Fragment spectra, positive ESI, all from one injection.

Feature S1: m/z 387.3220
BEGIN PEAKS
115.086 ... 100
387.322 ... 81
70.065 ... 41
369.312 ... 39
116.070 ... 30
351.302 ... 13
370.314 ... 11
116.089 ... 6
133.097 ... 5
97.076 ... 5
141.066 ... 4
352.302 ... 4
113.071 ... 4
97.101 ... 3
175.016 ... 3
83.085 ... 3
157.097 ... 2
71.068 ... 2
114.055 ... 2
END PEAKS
[M+H]+ of C21H42N2O4; a weak lead is 3-hydroxyhexadecanoyl ornithine, CCCCCCCCCCCCCC(O)CC(=O)NC(CCCN)C(=O)O or something close to it. Class: Carboxylic acids and derivatives. Observed at 9.9 min.
Peak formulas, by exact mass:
- 70.065 C4H8N+
- 97.076 C5H9N2+
- 115.086 C5H11N2O+
- 116.070 C5H10NO2+
- 133.097 C5H13N2O2+
- 141.066 C6H9N2O2+
- 351.302 C21H39N2O2+ loss of 2 H2O
- 369.312 C21H41N2O3+ loss of H2O
- 387.322 C21H43N2O4+ precursor
Possible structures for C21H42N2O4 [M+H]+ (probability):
- 55% 3-hydroxyhexadecanoyl ornithine, CCCCCCCCCCCCCC(O)CC(=O)NC(CCCN)C(=O)O
- 45% not listed

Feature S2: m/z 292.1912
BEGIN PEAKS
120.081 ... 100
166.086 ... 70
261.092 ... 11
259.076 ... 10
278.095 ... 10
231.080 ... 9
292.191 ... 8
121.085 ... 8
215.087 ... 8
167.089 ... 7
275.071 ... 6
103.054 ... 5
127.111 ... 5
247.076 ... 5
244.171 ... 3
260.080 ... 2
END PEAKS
Tentatively Phe-C8:0, CCCCCCCC(=O)NC(Cc1ccccc1)C(=O)O (C17H25NO3, [M+H]+). Class: Carboxylic acids and derivatives. Observed at 9.8 min.
Peak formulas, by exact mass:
- 103.054 C8H7+
- 120.081 C8H10N+
- 127.111 C8H15O+
- 166.086 C9H12NO2+
- 292.191 C17H26NO3+ precursor
Possible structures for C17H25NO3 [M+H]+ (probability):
- 68% Phe-C8:0, CCCCCCCC(=O)NC(Cc1ccccc1)C(=O)O
- 32% not listed

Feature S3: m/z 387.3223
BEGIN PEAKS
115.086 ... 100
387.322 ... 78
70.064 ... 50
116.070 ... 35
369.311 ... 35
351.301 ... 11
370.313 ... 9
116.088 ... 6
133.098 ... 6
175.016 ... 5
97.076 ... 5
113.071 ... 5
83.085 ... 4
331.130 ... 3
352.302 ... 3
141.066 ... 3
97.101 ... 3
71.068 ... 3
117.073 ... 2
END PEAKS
[M+H]+ of C21H42N2O4; a weak lead is 3-hydroxyhexadecanoyl ornithine, CCCCCCCCCCCCCC(O)CC(=O)NC(CCCN)C(=O)O or something close to it. Class: Carboxylic acids and derivatives. Observed at 10.0 min.
Peak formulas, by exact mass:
- 70.064 C4H8N+
- 97.076 C5H9N2+
- 113.071 C5H9N2O+
- 115.086 C5H11N2O+
- 116.070 C5H10NO2+
- 133.098 C5H13N2O2+
- 351.301 C21H39N2O2+ loss of 2 H2O
- 369.311 C21H41N2O3+ loss of H2O
Possible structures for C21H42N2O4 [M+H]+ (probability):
- 55% 3-hydroxyhexadecanoyl ornithine, CCCCCCCCCCCCCC(O)CC(=O)NC(CCCN)C(=O)O
- 45% not listed

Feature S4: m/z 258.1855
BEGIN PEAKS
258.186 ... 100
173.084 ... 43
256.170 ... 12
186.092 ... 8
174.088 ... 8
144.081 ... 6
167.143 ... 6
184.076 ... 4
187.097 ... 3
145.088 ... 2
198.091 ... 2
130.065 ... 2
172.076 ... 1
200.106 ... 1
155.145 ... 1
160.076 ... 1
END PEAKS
Likely HMHQ, CCCCCCCc1[nH]c2ccccc2c(=O)c1C (C17H23NO, [M+H]+). Class: Quinolines and derivatives. Observed at 10.0 min.
Peak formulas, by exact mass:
- 144.081 C10H10N+
- 167.143 C11H19O+ loss of C6H5N
- 173.084 C11H11NO+•
- 186.092 C12H12NO+ (*CCc1[nH]c2ccccc2c(=O)c1C)
- 258.186 C17H24NO+ precursor
Possible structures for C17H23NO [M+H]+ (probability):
- 82% HMHQ, CCCCCCCc1[nH]c2ccccc2c(=O)c1C
- 18% not listed

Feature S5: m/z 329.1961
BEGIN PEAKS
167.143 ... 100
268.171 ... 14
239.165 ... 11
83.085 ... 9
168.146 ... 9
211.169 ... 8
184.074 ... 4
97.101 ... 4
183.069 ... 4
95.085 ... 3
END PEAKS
Neutral losses: C6H10O5 to 167.143. Formula candidates: C17H29O6+ 0.66. The first would be C17H28O6 as [M+H]+. If C17H29O6+: assigned ions: 211.169 C13H23O2+, 167.143 C11H19O+, 83.085 C6H11+. Observed at 10.2 min.

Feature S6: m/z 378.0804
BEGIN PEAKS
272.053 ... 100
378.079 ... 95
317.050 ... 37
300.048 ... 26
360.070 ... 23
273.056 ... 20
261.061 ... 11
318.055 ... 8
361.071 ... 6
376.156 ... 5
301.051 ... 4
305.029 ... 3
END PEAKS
Neutral losses: H2O to 360.070. Formula candidates: C16H21NNaO4S2+ 0.10. Observed at 10.0 min.

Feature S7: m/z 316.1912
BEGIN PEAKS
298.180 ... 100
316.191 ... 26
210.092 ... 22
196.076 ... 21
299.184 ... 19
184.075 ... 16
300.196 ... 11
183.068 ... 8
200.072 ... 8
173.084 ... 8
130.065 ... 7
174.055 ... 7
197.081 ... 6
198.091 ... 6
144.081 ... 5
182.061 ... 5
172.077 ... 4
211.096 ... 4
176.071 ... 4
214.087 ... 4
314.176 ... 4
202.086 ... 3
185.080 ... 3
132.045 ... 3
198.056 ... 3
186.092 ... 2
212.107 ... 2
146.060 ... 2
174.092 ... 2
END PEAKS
C19H26NO3+; most likely C19H25NO3 as [M+H]+. No structure assigned. Observed at 9.9 min.
Peak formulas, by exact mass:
- 130.065 C9H8N+
- 144.081 C10H10N+
- 172.077 C11H10NO+
- 174.055 C10H8NO2+
- 184.075 C12H10NO+
- 198.091 C13H12NO+
- 298.180 C19H24NO2+ loss of H2O
- 316.191 C19H26NO3+ precursor

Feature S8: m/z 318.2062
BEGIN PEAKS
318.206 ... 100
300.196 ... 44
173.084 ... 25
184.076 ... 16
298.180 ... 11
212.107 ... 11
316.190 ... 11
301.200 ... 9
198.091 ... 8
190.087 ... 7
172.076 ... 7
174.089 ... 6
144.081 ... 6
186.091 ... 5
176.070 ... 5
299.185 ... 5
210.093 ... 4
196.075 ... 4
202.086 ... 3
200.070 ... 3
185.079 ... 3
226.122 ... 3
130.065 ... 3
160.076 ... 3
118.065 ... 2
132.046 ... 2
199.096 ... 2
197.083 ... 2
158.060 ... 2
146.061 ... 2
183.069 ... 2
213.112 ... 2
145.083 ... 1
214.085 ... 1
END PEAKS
Neutral losses: H2O to 300.196. Formula candidates: C19H28NO3+ 0.95. The first would be C19H27NO3 as [M+H]+. If C19H28NO3+: main product ions: 300.196 C19H26NO2+, 202.086 C12H12NO2+, 190.087 C11H12NO2+, 186.091 C12H12NO+, 176.070 C10H10NO2+, 172.076 C11H10NO+, 160.076 C10H10NO+, 158.060 C10H8NO+, 146.061 C9H8NO+, 144.081 C10H10N+, 130.065 C9H8N+, 118.065 C8H8N+. Observed at 9.8 min.

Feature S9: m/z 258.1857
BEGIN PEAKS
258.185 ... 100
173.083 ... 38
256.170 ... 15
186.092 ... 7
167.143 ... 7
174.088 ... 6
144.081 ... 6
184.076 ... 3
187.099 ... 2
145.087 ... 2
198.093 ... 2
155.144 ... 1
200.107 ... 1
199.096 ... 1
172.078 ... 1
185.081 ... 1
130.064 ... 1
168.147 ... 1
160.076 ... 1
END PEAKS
Likely HMHQ, CCCCCCCc1[nH]c2ccccc2c(=O)c1C (C17H23NO, [M+H]+). Class: Quinolines and derivatives. Observed at 10.0 min.
Peak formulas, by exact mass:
- 144.081 C10H10N+
- 167.143 C11H19O+ loss of C6H5N
- 173.083 C11H11NO+•
- 186.092 C12H12NO+ (*CCc1[nH]c2ccccc2c(=O)c1C)
- 258.185 C17H24NO+ precursor
Possible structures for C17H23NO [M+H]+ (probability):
- 81% HMHQ, CCCCCCCc1[nH]c2ccccc2c(=O)c1C
- 19% not listed

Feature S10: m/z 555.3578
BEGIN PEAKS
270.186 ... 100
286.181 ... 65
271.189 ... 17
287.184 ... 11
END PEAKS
Formula candidates: C28H51N4O5S+ 0.15. Observed at 10.1 min.

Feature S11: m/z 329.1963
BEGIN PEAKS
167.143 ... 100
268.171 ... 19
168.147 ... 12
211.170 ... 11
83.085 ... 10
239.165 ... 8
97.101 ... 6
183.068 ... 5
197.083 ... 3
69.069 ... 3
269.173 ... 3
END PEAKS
Neutral losses: C6H10O5 to 167.143. Formula candidates: C17H29O6+ 0.58. The first would be C17H28O6 as [M+H]+. If C17H29O6+: peaks explained: 239.165 C14H23O3+, 211.170 C13H23O2+, 167.143 C11H19O+, 97.101 C7H13+, 83.085 C6H11+. Observed at 10.2 min.

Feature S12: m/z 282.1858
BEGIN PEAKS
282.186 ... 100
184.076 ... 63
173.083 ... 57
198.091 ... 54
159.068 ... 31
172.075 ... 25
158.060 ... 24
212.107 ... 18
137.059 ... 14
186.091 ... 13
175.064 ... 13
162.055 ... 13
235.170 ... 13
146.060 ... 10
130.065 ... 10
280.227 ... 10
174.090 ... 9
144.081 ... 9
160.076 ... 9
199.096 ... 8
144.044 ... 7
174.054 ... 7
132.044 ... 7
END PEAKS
Formula candidates: C19H24NO+ 0.61. The first would be C19H23NO as [M+H]+. If C19H24NO+: peaks explained: 212.107 C14H14NO+, 198.091 C13H12NO+, 186.091 C12H12NO+, 184.076 C12H10NO+, 172.075 C11H10NO+, 160.076 C10H10NO+, 158.060 C10H8NO+, 146.060 C9H8NO+, 144.081 C10H10N+, 144.044 C9H6NO+, 132.044 C8H6NO+, 130.065 C9H8N+. Observed at 10.1 min.

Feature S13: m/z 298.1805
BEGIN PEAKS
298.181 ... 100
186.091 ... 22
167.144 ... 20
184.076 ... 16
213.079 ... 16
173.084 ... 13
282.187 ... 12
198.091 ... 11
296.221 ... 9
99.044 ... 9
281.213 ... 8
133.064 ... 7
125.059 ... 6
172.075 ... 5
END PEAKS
Small ions: 125.059 C7H9O2+, 99.044 C5H7O2+. Observed at 10.1 min.

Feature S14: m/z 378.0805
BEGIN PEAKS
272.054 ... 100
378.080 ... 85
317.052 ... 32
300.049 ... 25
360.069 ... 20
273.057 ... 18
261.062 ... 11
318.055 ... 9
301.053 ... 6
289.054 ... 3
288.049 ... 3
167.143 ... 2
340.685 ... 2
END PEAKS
Neutral losses: H2O to 360.069. Formula candidates: C16H21NNaO4S2+ 0.10. Observed at 10.0 min.

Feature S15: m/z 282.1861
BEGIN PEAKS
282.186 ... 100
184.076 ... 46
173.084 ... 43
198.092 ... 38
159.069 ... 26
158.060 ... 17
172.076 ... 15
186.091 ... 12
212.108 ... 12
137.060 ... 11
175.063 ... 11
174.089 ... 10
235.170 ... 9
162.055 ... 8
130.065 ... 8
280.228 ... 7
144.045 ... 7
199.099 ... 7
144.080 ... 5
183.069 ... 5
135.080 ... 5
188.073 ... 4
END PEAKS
Small ions: 135.080 C9H11O+, 130.065 C9H8N+. Commonly read as 130.065 (indole methylene), though other structures fit. Observed at 10.2 min.

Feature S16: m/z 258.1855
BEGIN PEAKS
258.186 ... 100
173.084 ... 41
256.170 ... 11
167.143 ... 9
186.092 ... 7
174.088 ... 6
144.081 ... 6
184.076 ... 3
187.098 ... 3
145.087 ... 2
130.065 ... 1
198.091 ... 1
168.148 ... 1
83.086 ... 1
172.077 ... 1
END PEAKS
Likely HMHQ, CCCCCCCc1[nH]c2ccccc2c(=O)c1C (C17H23NO, [M+H]+). Class: Quinolines and derivatives. Observed at 10.0 min.
Peak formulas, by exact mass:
- 144.081 C10H10N+
- 167.143 C11H19O+ loss of C6H5N
- 173.084 C11H11NO+•
- 186.092 C12H12NO+ (*CCc1[nH]c2ccccc2c(=O)c1C)
- 258.186 C17H24NO+ precursor
Possible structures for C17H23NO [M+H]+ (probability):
- 81% HMHQ, CCCCCCCc1[nH]c2ccccc2c(=O)c1C
- 19% not listed

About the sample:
Sample origin: Burkholderia thailandensis
Instrument: impact II
Material: bacterial culture extract
Tags: microbeMAAST, Burkholderia, Virbrio
Repository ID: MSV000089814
